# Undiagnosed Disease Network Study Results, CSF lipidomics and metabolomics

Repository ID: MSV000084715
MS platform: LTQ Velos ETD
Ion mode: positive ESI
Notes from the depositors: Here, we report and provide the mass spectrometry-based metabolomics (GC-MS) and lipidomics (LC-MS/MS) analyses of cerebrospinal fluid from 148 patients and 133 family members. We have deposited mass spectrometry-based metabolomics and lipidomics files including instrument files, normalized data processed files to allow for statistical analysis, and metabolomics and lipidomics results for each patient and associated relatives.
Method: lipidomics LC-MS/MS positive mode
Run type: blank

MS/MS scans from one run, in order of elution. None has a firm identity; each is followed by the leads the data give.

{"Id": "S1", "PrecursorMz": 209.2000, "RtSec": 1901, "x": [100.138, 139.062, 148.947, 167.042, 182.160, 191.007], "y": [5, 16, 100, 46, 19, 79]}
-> Best ion formula, uncertain: C13H25N2+. A better scan would help confirm this. Much of the strong signal is not assigned to this ion.

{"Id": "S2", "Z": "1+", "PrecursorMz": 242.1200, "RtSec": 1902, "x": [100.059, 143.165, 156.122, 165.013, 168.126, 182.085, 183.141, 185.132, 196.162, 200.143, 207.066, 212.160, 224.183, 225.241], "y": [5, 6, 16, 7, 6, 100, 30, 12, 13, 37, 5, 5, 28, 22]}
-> Best ion formula, uncertain: C12H20NO2S+. A better scan would help confirm this. Much of the strong signal is not assigned to this ion.

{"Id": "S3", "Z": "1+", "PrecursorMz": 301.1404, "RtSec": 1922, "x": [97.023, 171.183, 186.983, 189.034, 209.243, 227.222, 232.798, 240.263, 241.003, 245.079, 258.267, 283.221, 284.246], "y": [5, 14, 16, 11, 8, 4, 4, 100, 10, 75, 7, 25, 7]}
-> Ion formula C16H22NaO4+; adduct and structure open. A better scan would help confirm this.
